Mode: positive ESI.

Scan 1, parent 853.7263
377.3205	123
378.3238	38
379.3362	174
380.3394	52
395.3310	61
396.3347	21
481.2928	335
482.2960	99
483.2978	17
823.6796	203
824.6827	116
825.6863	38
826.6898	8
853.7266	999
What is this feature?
Ion formula probably C53H98NaO6+. A better scan would help confirm this.

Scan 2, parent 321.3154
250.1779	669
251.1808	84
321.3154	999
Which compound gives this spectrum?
Composition C22H41O+; not identified further. A better scan would help confirm this.

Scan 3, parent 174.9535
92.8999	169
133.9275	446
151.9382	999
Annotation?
Likely inorganic or metal-containing ion. Estimated probability 0.80.

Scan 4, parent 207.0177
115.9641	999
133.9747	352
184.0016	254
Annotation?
Likely inorganic or metal-containing ion. Estimated probability 0.80.

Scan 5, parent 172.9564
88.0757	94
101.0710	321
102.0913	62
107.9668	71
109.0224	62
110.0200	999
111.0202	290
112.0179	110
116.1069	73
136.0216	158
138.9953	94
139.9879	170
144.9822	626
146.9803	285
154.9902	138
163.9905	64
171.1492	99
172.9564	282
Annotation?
Likely inorganic or metal-containing ion. A better scan would help confirm this. Estimated probability 0.78.

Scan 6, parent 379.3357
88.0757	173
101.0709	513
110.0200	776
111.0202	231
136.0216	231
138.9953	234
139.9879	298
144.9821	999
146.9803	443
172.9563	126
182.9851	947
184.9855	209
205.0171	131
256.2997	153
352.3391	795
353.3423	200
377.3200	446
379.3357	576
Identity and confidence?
Ion formula probably C28H43+. A better scan would help confirm this. Some main peaks are unassigned, so the spectrum may be mixed.

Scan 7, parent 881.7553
67.0543	15	C5H7+
69.0700	18	C5H9+
80.9478	11
81.0699	19	C6H9+
83.0854	15	C6H11+
95.0855	22	C7H11+
97.1012	12	C7H13+
599.4993	26	C37H68NaO4+
625.5164	11	C39H70NaO4+
881.7560	999	C55H102NaO6+ (precursor)
Annotation?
Ion formula probably C55H102NaO6+.

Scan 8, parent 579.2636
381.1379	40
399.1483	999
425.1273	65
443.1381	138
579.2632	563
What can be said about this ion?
Candidate ion formulas, none certain: C39H35N2O3+ 0.36; C31H39N4O5S+ 0.29. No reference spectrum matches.
